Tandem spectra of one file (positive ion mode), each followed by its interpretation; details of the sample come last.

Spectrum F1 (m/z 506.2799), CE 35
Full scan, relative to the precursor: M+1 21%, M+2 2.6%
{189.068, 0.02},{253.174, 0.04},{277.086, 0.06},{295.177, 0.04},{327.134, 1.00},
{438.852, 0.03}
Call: No annotation. RT 35.6 min.

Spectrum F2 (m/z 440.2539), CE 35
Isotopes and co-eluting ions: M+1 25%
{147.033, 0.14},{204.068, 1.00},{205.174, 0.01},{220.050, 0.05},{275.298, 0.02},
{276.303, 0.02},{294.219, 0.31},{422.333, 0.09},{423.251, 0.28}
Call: Tentative composition C25H34N3O4+. A better scan would help confirm this. RT 41.2 min.

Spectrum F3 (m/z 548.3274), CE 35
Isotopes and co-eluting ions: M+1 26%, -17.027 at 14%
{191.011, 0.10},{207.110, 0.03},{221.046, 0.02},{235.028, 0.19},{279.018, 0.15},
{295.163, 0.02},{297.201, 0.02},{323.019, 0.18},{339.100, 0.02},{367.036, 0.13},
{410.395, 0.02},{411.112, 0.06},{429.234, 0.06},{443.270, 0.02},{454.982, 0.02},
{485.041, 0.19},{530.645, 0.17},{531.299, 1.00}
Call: Unknown. RT 46.4 min.

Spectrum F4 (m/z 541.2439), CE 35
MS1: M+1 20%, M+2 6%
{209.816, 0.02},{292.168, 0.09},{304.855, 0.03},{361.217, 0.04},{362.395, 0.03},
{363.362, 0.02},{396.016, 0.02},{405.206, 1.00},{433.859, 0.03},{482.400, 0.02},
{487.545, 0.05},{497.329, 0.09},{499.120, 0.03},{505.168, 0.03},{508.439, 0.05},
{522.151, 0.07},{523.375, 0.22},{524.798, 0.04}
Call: Formula candidates: C30H37O9+ (31% of fragment height). RT 47.3 min.

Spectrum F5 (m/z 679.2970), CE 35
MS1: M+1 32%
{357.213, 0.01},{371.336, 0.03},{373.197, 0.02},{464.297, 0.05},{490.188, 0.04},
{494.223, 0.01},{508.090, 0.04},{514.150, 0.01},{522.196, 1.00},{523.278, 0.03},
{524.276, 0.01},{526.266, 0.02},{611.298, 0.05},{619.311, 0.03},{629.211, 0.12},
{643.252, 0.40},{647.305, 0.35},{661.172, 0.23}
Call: Formula candidates: C35H43N4O10+ (73% of fragment height). RT 47.9 min.

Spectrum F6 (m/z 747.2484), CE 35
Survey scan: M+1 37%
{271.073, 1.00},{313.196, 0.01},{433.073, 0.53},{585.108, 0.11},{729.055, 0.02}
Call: Formula candidates: C29H48O20P+ (95% of fragment height); C34H44NaO17+ (95% of fragment height). Top candidate: [M+H]+ of C29H47O20P. RT 55.6 min.

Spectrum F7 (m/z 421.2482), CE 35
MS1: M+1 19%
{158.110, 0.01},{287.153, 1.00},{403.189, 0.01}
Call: Tentative composition C26H33N2O3+. RT 60.0 min.

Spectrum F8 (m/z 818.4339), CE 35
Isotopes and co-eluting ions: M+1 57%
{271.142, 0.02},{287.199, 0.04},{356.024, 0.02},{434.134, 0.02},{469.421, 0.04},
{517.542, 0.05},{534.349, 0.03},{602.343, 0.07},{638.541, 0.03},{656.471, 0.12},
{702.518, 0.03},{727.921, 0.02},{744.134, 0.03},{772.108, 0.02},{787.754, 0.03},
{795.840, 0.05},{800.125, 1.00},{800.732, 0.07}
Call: Tentative composition C45H56N9O6+. Much of the strong signal is not assigned to this ion. RT 66.7 min.

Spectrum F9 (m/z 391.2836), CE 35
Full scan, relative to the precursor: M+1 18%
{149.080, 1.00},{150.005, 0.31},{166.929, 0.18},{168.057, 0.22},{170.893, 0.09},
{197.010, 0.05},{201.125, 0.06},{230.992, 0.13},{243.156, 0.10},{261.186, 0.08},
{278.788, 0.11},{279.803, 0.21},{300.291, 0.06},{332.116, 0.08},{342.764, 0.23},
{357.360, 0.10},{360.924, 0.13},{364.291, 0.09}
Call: Main product ions: 261.186 C17H25O2+, 149.080 C6H13O4+. Tentative composition C24H39O4+. Much of the strong signal is not assigned to this ion. RT 69.7 min.

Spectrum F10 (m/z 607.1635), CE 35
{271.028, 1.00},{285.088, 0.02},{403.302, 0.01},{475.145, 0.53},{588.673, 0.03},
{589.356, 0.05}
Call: Formula candidates: C26H32NaO15+ (79% of fragment height). Top candidate: [M+Na]+ of C26H32O15. RT 71.5 min.

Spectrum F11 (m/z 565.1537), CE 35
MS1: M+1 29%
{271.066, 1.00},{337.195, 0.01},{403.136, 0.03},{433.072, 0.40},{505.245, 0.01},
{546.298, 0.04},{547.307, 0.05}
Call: Tentative composition C26H29O14+. RT 76.9 min.
Ranked candidates for C26H28O14 [M+H]+: Apiin, O=c1cc(-c2ccc(O)cc2)oc2cc(OC3OC(CO)C(O)C(O)C3OC3OCC(O)(CO)C3O)cc(O)c12 30%; none of these 70%

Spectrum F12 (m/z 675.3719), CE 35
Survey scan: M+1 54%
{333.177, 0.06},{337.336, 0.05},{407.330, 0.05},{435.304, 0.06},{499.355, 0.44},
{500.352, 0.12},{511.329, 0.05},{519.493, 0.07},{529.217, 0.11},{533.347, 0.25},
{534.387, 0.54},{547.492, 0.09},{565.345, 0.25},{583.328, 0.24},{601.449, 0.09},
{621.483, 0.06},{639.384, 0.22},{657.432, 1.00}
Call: Tentative composition C35H56NaO11+. RT 80.0 min.

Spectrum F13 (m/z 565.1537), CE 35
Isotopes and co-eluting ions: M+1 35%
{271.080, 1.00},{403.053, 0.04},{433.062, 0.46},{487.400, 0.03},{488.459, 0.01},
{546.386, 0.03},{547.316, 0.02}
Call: Formula candidates: C20H30N4O13P+ (76% of fragment height). RT 82.5 min.

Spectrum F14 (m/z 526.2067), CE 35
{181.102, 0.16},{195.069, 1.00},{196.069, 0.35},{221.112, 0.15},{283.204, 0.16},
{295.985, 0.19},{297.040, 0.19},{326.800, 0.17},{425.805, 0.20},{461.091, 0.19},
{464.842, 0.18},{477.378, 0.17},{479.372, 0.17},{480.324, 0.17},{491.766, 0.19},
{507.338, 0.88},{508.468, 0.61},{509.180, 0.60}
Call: Tentative composition C28H32NO9+. Much of the strong signal is not assigned to this ion. The spectrum may be mixed. RT 84.0 min.

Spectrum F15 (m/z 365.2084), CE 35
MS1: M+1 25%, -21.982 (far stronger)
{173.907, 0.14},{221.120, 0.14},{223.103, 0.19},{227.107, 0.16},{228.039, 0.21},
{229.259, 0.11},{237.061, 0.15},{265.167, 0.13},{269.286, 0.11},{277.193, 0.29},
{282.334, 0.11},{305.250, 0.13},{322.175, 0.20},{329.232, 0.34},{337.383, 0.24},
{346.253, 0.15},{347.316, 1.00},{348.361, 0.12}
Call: Tentative composition C22H30NaO3+. Another ion of the same compound would help confirm this. Much of the strong signal is not assigned to this ion. RT 84.8 min.

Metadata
Listed for the study as a whole: Petroselinum crispum, blank sample
Mass spectrometer: LTQ-FT (Thermo Fisher Scientific)
Sample: organism: Petroselinum crispum; tissue: shoot; cultivar: Paramount; treatment: greenhouse grown
Project: LC-MS analysis of parsley
